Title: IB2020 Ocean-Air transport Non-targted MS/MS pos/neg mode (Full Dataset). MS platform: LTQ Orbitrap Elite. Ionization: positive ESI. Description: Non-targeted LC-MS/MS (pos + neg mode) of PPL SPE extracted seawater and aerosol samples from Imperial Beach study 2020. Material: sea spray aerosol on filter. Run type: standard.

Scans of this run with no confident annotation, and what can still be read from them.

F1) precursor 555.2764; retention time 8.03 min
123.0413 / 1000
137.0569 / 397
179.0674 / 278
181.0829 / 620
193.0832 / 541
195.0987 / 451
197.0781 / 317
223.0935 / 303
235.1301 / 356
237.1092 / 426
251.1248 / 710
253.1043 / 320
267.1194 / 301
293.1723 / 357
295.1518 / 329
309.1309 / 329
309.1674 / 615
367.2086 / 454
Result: Ranked ion formulas (unconfirmed): C26H44NaO11+ (100% of fragment height).

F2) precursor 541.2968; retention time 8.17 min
123.0411 / 1000
137.0567 / 456 <C6H10NaO2+>
177.0881 / 274 <C9H14NaO2+>
181.0828 / 935 <C8H14NaO3+>
195.0984 / 742 <C9H16NaO3+>
197.1139 / 285 <C9H18NaO3+>
235.1295 / 698 <C12H20NaO3+>
237.1090 / 605 <C11H18NaO4+>
239.1244 / 504 <C11H20NaO4+>
253.1403 / 385 <C12H22NaO4+>
255.1195 / 263 <C11H20NaO5+>
293.1724 / 346
295.1505 / 825 <C14H24NaO5+>
297.1672 / 283
311.1823 / 310
353.1914 / 353 <C17H30NaO6+ (loss of C9H16O4)>
411.2350 / 322
541.2891 / 369
Result: Likely formula C26H46O10 ([M+Na]+, ion C26H46NaO10+).

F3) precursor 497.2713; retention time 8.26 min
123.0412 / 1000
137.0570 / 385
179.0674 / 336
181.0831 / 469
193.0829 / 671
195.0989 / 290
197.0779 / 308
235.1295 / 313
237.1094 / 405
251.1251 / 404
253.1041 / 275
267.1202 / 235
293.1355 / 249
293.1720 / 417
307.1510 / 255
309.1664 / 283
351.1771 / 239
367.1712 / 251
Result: Ranked ion formulas (unconfirmed): C24H42NaO9+ (100% of fragment height).

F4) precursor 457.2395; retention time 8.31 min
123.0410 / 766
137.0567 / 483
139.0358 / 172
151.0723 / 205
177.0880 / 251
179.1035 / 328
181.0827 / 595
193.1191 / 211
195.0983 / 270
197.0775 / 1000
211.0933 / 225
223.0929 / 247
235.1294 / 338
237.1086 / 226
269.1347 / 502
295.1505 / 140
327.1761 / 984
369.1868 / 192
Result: Ranked ion formulas (unconfirmed): C21H38NaO9+ (100% of fragment height).

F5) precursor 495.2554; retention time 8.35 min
121.0618 / 370 <C6H10NaO+>
123.0411 / 1000
123.0797 / 301
137.0567 / 344 <C6H10NaO2+>
165.0882 / 265 <C8H14NaO2+>
193.0827 / 539 <C9H14NaO3+>
209.0776 / 604 <C9H14NaO4+>
223.0931 / 388 <C10H16NaO4+>
235.1297 / 294 <C12H20NaO3+>
237.1088 / 347 <C11H18NaO4+>
249.1090 / 307 <C12H18NaO4+>
251.0890 / 281
251.1243 / 601 <C12H20NaO4+>
267.1190 / 393 <C12H20NaO5+>
295.1501 / 265 <C14H24NaO5+>
307.1504 / 466 <C15H24NaO5+ (loss of C9H16O4)>
365.1917 / 341 <C18H30NaO6+ (loss of C6H10O3)>
495.2510 / 518 <precursor>
Result: Ion formula probably C24H40NaO9+. This ion alone may not settle the call.

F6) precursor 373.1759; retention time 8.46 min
175.0148 / 315 <C8H8KO2+ (loss of C12H22O2)>
231.0771 / 191 <C12H16KO2+ (loss of C8H14O2)>
261.0512 / 189 <C12H14KO4+ (loss of C8H16)>
317.1135 / 1000 <C16H22KO4+ (loss of C4H8)>
Result: Ion formula probably C20H30KO4+. This ion alone may not settle the call.

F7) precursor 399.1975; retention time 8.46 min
109.1006 / 1000 <C8H13+>
111.0436 / 362 <C6H7O2+>
111.1162 / 270 <C8H15+>
123.0411 / 304
123.1161 / 254 <C9H15+>
125.0955 / 556 <C8H13O+>
127.0748 / 394 <C7H11O2+>
137.0568 / 264 <C6H10NaO2+>
143.1062 / 711 <C8H15O2+>
149.1320 / 407 <C11H17+>
153.0903 / 408 <C9H13O2+>
171.1009 / 693 <C9H15O3+>
191.1786 / 428 <C14H23+>
197.0775 / 422 <C8H14NaO4+>
269.1349 / 387 <C12H22NaO5+ (loss of C6H10O3)>
317.2459 / 557
335.2566 / 927
345.2409 / 490
Result: Likely formula C18H32O8 ([M+Na]+, ion C18H32NaO8+).

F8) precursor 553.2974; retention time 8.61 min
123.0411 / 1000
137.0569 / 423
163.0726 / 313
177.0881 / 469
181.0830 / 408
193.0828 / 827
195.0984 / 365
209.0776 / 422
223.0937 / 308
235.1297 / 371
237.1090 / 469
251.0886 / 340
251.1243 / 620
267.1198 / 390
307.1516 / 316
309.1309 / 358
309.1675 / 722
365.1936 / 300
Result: Ranked ion formulas (unconfirmed): C27H46NaO10+ (100% of fragment height).
